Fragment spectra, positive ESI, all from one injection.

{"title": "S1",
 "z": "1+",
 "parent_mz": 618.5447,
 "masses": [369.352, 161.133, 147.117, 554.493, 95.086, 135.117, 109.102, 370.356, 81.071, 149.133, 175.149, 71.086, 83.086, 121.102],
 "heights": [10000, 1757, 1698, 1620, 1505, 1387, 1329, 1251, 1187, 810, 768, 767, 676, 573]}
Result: Best ion formula, uncertain: C39H72NO4+. Observed at 11.3 min.
Peaks:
- 554.493 C37H64NO2+
- 369.352 C27H45+
- 175.149 C13H19+
- 161.133 C12H17+
- 149.133 C11H17+
- 147.117 C11H15+
- 135.117 C10H15+
- 121.102 C9H13+
- 109.102 C8H13+
- 95.086 C7H11+
- 83.086 C6H11+
- 81.071 C6H9+
- 71.086 C5H11+

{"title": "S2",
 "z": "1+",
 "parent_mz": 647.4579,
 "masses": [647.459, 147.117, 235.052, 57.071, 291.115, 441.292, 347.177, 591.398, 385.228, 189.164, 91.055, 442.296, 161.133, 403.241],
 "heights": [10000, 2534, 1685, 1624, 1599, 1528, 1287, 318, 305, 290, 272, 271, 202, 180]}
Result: Tentatively Irgafos 168, CC(C)(C)c1ccc(OP(Oc2ccc(C(C)(C)C)cc2C(C)(C)C)Oc2ccc(C(C)(C)C)cc2C(C)(C)C)c(C(C)(C)C)c1 (C42H63O3P, [M+H]+). Likely class: Benzene and substituted derivatives. Observed at 11.4 min.
Possible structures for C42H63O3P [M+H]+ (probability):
- Irgafos 168, CC(C)(C)c1ccc(OP(Oc2ccc(C(C)(C)C)cc2C(C)(C)C)Oc2ccc(C(C)(C)C)cc2C(C)(C)C)c(C(C)(C)C)c1 (50%)
- tris(3,5-ditert-butylphenyl) phosphite, CC(C)(C)c1cc(OP(Oc2cc(C(C)(C)C)cc(C(C)(C)C)c2)Oc2cc(C(C)(C)C)cc(C(C)(C)C)c2)cc(C(C)(C)C)c1 (7%)
- not listed (43%)
Peaks:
- 647.459 C42H64O3P+ precursor
- 591.398 C38H56O3P+
- 403.241 C24H36O3P+
- 347.177 C20H28O3P+
- 291.115 C16H20O3P+
- 235.052 C12H12O3P+
- 189.164 C14H21+
- 161.133 C12H17+
- 147.117 C11H15+
- 91.055 C7H7+
- 57.071 C4H9+

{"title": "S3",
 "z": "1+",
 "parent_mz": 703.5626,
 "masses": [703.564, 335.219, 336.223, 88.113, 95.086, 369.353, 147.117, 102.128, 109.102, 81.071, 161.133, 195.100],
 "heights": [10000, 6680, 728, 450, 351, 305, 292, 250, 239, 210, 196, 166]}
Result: C45H76NaO4+; most likely C45H76O4 as [M+Na]+. No structure assigned. Observed at 11.4 min.
Peaks:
- 703.564 C45H76NaO4+ precursor
- 335.219 C18H32NaO4+
- 147.117 C11H15+
- 95.086 C7H11+

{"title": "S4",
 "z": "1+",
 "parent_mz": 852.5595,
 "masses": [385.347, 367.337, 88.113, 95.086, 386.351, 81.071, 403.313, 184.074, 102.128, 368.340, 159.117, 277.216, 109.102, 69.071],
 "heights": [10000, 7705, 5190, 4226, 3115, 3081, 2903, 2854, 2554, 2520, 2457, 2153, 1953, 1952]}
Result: Small ions: 159.117 C12H15+, 109.102 C8H13+, 102.128 C6H16N+, 95.086 C7H11+, 88.113 C5H14N+, 81.071 C6H9+, 69.071 C5H9+. No formula scored well. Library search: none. Observed at 11.4 min.

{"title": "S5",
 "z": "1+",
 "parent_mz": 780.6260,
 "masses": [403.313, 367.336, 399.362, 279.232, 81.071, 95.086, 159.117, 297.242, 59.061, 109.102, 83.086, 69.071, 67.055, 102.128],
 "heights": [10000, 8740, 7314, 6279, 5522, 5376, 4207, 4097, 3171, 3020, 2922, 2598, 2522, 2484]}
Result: Small ions: 159.117 C12H15+, 109.102 C8H13+, 102.128 C6H16N+, 95.086 C7H11+, 83.086 C6H11+, 81.071 C6H9+, 69.071 C5H9+, 67.055 C5H7+, 59.061 C2H7N2+. No formula scored well. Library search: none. Observed at 11.4 min.

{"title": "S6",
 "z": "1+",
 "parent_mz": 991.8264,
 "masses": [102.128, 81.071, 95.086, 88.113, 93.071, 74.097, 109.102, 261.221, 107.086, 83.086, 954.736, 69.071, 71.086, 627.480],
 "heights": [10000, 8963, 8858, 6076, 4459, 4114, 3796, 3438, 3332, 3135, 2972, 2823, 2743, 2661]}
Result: Small ions: 109.102 C8H13+, 107.086 C8H11+, 102.128 C6H16N+, 95.086 C7H11+, 93.071 C7H9+, 88.113 C5H14N+, 83.086 C6H11+, 81.071 C6H9+, 74.097 C4H12N+, 71.086 C5H11+, 69.071 C5H9+. No formula scored well. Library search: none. Observed at 11.4 min.

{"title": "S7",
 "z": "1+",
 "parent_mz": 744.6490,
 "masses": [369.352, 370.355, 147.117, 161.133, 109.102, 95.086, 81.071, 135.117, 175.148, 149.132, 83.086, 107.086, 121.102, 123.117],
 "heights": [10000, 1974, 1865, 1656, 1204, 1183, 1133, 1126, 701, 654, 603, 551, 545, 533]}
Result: C47H86NO5+; most likely C47H82O5 as [M+NH4]+. No structure assigned. Observed at 11.4 min.
Peaks:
- 369.352 C27H45+
- 175.148 C13H19+
- 161.133 C12H17+
- 149.132 C11H17+
- 147.117 C11H15+
- 135.117 C10H15+
- 123.117 C9H15+
- 121.102 C9H13+
- 109.102 C8H13+
- 107.086 C8H11+
- 95.086 C7H11+
- 83.086 C6H11+
- 81.071 C6H9+

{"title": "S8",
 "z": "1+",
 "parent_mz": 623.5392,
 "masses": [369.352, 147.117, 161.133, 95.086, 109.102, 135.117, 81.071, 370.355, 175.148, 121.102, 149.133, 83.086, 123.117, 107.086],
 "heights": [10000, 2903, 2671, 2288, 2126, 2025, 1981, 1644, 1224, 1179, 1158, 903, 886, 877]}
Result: A weak lead: CE 15:2;O, C42H70O3, [M+H]+. Observed at 11.4 min.
Peaks:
- 369.352 C27H45+
- 175.148 C13H19+
- 161.133 C12H17+
- 149.133 C11H17+
- 147.117 C11H15+
- 135.117 C10H15+
- 123.117 C9H15+
- 121.102 C9H13+
- 109.102 C8H13+
- 107.086 C8H11+
- 95.086 C7H11+
- 83.086 C6H11+
- 81.071 C6H9+

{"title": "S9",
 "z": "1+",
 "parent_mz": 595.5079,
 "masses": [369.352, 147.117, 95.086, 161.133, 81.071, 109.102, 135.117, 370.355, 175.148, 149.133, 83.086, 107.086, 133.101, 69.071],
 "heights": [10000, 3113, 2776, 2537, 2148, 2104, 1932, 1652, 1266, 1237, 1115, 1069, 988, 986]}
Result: Formula candidates: C40H67O3+ 0.71. The first would be C40H66O3 as [M+H]+. If C40H67O3+: main product ions: 369.352 C27H45+, 175.148 C13H19+, 161.133 C12H17+, 149.133 C11H17+, 147.117 C11H15+, 135.117 C10H15+, 133.101 C10H13+, 109.102 C8H13+, 107.086 C8H11+, 95.086 C7H11+, 83.086 C6H11+, 81.071 C6H9+, 69.071 C5H9+. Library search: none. Observed at 11.4 min.

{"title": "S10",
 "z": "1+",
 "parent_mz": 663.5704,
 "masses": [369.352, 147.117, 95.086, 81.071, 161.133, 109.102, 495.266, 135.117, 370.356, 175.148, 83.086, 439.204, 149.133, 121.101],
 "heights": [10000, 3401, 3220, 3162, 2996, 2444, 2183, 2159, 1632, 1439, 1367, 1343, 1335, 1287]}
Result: C45H75O3+; most likely C45H74O3 as [M+H]+. No structure assigned. Observed at 11.4 min.
Possible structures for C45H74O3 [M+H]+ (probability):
- CCCCCCCc1ccc(CCCCCCC(=O)OC2CCC3(C)C(=CCC4C3CCC3(C)C(C(C)CCCC(C)C)CCC43)C2)o1 (10%)
- CCCCCc1ccc(CCCCCCCCC(=O)OC2CCC3(C)C(=CCC4C3CCC3(C)C(C(C)CCCC(C)C)CCC43)C2)o1 (5%)
- CCCCCc1oc(CCCCCCC(=O)OC2CCC3(C)C(=CCC4C3CCC3(C)C(C(C)CCCC(C)C)CCC43)C2)c(C)c1C (4%)
- not listed (81%)
Peaks:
- 369.352 C27H45+
- 175.148 C13H19+
- 161.133 C12H17+
- 149.133 C11H17+
- 147.117 C11H15+
- 135.117 C10H15+
- 121.101 C9H13+
- 109.102 C8H13+
- 95.086 C7H11+
- 83.086 C6H11+
- 81.071 C6H9+

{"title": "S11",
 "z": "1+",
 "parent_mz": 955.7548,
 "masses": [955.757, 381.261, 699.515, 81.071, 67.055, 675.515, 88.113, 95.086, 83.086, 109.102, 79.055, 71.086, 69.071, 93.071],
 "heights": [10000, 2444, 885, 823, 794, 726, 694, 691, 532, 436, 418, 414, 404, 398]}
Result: Small ions: 109.102 C8H13+, 95.086 C7H11+, 93.071 C7H9+, 88.113 C5H14N+, 83.086 C6H11+, 81.071 C6H9+, 79.055 C6H7+, 71.086 C5H11+, 69.071 C5H9+, 67.055 C5H7+. No formula scored well. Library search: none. Observed at 11.4 min.

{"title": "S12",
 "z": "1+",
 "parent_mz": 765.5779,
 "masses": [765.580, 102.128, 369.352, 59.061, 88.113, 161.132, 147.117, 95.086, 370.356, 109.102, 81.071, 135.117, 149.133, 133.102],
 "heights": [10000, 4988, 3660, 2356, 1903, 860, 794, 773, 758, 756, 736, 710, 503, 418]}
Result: Best ion formula, uncertain: C47H82KO5+. This ion alone may not settle the call. Observed at 11.4 min.

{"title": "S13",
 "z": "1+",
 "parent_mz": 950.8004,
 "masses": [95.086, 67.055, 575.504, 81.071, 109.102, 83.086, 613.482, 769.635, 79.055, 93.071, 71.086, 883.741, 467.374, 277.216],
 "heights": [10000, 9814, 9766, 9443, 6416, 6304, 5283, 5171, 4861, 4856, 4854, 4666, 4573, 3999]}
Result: Small ions: 109.102 C8H13+, 95.086 C7H11+, 93.071 C7H9+, 83.086 C6H11+, 81.071 C6H9+, 79.055 C6H7+, 71.086 C5H11+, 67.055 C5H7+. No formula scored well. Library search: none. Observed at 11.4 min.

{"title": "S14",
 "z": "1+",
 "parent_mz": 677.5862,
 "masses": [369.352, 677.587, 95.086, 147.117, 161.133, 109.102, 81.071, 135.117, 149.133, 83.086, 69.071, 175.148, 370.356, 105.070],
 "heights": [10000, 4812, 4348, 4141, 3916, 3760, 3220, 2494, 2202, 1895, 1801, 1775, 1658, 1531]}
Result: Best ion formula, uncertain: C46H77O3+. Observed at 11.4 min.
Possible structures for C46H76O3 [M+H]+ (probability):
- CCCCCCc1oc(CCCCCCC(=O)OC2CCC3(C)C(=CCC4C3CCC3(C)C(C(C)CCCC(C)C)CCC43)C2)c(C)c1C (11%)
- CCCCc1oc(CCCCCCCCC(=O)OC2CCC3(C)C(=CCC4C3CCC3(C)C(C(C)CCCC(C)C)CCC43)C2)c(C)c1C (5%)
- not listed (84%)
Peaks:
- 677.587 C46H77O3+ precursor
- 369.352 C27H45+
- 175.148 C13H19+
- 161.133 C12H17+
- 149.133 C11H17+
- 147.117 C11H15+
- 135.117 C10H15+
- 109.102 C8H13+
- 105.070 C8H9+
- 95.086 C7H11+
- 83.086 C6H11+
- 81.071 C6H9+
- 69.071 C5H9+

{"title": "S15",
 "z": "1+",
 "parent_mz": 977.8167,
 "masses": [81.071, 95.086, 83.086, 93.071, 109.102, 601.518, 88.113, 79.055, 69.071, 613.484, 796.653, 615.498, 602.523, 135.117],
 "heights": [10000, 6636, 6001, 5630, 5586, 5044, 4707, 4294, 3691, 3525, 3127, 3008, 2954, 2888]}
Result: Small ions: 135.117 C10H15+, 109.102 C8H13+, 95.086 C7H11+, 93.071 C7H9+, 88.113 C5H14N+, 83.086 C6H11+, 81.071 C6H9+, 79.055 C6H7+, 69.071 C5H9+. No formula scored well. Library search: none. Observed at 11.4 min.

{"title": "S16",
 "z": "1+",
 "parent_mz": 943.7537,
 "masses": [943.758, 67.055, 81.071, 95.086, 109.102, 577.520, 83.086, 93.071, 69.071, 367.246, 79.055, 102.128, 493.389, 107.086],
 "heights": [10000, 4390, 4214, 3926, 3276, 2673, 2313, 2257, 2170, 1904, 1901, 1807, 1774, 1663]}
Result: Small ions: 109.102 C8H13+, 107.086 C8H11+, 102.128 C6H16N+, 95.086 C7H11+, 93.071 C7H9+, 83.086 C6H11+, 81.071 C6H9+, 79.055 C6H7+, 69.071 C5H9+, 67.055 C5H7+. No formula scored well. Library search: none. Observed at 11.4 min.

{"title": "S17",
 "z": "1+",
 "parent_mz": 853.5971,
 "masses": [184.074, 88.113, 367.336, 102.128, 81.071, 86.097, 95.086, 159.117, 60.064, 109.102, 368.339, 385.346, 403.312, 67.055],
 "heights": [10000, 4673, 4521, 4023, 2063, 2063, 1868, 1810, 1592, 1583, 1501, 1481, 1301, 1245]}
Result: Small ions: 159.117 C12H15+, 109.102 C8H13+, 102.128 C6H16N+, 95.086 C7H11+, 88.113 C5H14N+, 86.097 C5H12N+, 81.071 C6H9+, 67.055 C5H7+. No formula scored well. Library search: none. Observed at 11.4 min.

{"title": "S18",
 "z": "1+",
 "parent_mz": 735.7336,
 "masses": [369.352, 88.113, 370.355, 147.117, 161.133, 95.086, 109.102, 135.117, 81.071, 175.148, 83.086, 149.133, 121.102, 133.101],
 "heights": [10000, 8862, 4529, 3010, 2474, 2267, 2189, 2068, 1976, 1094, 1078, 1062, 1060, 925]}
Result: Small ions: 161.133 C12H17+, 149.133 C11H17+, 147.117 C11H15+, 135.117 C10H15+, 133.101 C10H13+, 121.102 C9H13+, 109.102 C8H13+, 95.086 C7H11+, 88.113 C5H14N+, 83.086 C6H11+, 81.071 C6H9+. Formula candidates: C47H95N2O3+ 0.26. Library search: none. Observed at 11.4 min.

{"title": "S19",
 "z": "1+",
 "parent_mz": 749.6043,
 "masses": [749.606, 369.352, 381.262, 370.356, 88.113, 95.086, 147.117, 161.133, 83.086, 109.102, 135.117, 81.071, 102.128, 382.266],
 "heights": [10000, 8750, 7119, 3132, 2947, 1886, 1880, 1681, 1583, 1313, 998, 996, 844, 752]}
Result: Best ion formula, uncertain: C47H82NaO5+. This ion alone may not settle the call. Observed at 11.5 min.
Peaks:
- 749.606 C47H82NaO5+ precursor
- 161.133 C12H17+
- 147.117 C11H15+
- 135.117 C10H15+
- 109.102 C8H13+
- 95.086 C7H11+
- 83.086 C6H11+
- 81.071 C6H9+

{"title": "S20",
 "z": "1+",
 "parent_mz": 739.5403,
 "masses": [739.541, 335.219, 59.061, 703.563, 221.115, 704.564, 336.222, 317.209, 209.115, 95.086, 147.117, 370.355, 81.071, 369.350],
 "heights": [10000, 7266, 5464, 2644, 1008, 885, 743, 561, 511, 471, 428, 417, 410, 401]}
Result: Mass differences fit HCl to 703.563. Small ions: 147.117 C11H15+, 95.086 C7H11+, 81.071 C6H9+, 59.061 C2H7N2+. No formula scored well. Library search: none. Observed at 11.5 min.

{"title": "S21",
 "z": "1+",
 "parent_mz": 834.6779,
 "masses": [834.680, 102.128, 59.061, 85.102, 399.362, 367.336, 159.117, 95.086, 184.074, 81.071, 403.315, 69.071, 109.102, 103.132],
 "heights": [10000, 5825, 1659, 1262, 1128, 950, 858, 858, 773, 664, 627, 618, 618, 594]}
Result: A weak lead: HexCer 42:1;O2, C48H93NO8, [M+Na]+. This ion alone may not settle the call. Observed at 11.5 min.
Peaks:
- 834.680 C48H93NNaO8+ precursor
- 159.117 C12H15+
- 109.102 C8H13+
- 102.128 C6H16N+
- 95.086 C7H11+
- 85.102 C6H13+
- 81.071 C6H9+
- 69.071 C5H9+

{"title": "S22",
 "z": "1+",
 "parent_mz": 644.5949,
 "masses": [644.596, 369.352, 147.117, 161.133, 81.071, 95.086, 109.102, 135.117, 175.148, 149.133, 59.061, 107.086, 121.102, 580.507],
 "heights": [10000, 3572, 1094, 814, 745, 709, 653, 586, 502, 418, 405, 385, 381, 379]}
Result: Probably Cer 40:1;O2, C40H79NO3, as [M+Na]+. This ion alone may not settle the call. Observed at 11.5 min.
Peaks:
- 644.596 C40H79NNaO3+ precursor
- 175.148 C13H19+
- 161.133 C12H17+
- 149.133 C11H17+
- 147.117 C11H15+
- 135.117 C10H15+
- 121.102 C9H13+
- 109.102 C8H13+
- 107.086 C8H11+
- 95.086 C7H11+
- 81.071 C6H9+

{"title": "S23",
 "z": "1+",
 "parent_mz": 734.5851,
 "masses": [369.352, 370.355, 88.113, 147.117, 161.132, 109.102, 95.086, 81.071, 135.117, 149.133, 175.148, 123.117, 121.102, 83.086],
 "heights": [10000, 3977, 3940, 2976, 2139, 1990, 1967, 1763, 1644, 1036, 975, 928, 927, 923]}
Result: Best ion formula, uncertain: C42H81NNaO7+. This ion alone may not settle the call. Observed at 11.5 min.
Peaks:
- 175.148 C13H19+
- 161.132 C12H17+
- 149.133 C11H17+
- 147.117 C11H15+
- 135.117 C10H15+
- 123.117 C9H15+
- 121.102 C9H13+
- 109.102 C8H13+
- 95.086 C7H11+
- 88.113 C5H14N+
- 83.086 C6H11+
- 81.071 C6H9+

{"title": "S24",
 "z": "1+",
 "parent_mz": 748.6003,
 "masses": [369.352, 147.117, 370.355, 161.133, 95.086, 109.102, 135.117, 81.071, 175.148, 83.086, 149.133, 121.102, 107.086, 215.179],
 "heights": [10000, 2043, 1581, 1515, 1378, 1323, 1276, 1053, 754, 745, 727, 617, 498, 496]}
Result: Small ions: 161.133 C12H17+, 149.133 C11H17+, 147.117 C11H15+, 135.117 C10H15+, 121.102 C9H13+, 109.102 C8H13+, 95.086 C7H11+, 83.086 C6H11+, 81.071 C6H9+. Formula candidates: C52H78NO2+ 0.17. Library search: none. Observed at 11.5 min.

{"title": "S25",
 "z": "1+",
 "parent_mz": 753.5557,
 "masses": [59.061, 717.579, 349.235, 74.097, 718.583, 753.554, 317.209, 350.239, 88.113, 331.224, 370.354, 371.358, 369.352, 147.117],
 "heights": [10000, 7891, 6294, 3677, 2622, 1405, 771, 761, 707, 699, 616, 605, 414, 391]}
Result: Mass differences fit HCl to 717.579. Small ions: 88.113 C5H14N+, 74.097 C4H12N+, 59.061 C2H7N2+. No formula scored well. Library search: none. Observed at 11.5 min.

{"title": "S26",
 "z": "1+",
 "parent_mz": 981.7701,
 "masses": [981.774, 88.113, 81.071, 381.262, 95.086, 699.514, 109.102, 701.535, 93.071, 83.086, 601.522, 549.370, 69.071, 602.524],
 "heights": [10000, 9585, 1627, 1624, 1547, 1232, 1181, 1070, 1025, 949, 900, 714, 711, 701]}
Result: Small ions: 109.102 C8H13+, 95.086 C7H11+, 93.071 C7H9+, 88.113 C5H14N+, 83.086 C6H11+, 81.071 C6H9+, 69.071 C5H9+. No formula scored well. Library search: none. Observed at 11.5 min.

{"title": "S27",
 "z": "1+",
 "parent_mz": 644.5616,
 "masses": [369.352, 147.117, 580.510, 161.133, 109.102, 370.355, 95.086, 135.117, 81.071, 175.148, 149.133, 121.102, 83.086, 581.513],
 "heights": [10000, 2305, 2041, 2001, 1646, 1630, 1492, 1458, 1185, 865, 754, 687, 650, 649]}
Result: Best ion formula, uncertain: C41H74NO4+. Observed at 11.5 min.
Peaks:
- 580.510 C39H66NO2+
- 369.352 C27H45+
- 175.148 C13H19+
- 161.133 C12H17+
- 149.133 C11H17+
- 147.117 C11H15+
- 135.117 C10H15+
- 121.102 C9H13+
- 109.102 C8H13+
- 95.086 C7H11+
- 83.086 C6H11+
- 81.071 C6H9+

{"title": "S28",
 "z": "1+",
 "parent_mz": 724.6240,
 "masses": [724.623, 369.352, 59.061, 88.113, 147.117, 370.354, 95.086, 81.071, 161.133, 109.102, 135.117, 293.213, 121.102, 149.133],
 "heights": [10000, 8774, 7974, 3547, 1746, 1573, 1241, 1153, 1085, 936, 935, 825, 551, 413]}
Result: Best ion formula, uncertain: C47H82NO4+. Likely class: Steroids and steroid derivatives. Observed at 11.5 min.
Peaks:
- 724.623 C47H82NO4+ precursor
- 369.352 C27H45+
- 293.213 C18H29O3+
- 161.133 C12H17+
- 149.133 C11H17+
- 147.117 C11H15+
- 135.117 C10H15+
- 121.102 C9H13+
- 109.102 C8H13+
- 95.086 C7H11+
- 81.071 C6H9+

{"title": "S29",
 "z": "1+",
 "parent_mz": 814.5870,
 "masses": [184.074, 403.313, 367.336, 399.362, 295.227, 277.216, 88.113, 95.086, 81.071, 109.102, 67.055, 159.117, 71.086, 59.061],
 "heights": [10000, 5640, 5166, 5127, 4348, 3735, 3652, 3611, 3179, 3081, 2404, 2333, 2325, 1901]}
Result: Small ions: 159.117 C12H15+, 109.102 C8H13+, 95.086 C7H11+, 88.113 C5H14N+, 81.071 C6H9+, 71.086 C5H11+, 67.055 C5H7+, 59.061 C2H7N2+. No formula scored well. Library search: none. Observed at 11.5 min.

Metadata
Sample: run type: pooled QC
Project: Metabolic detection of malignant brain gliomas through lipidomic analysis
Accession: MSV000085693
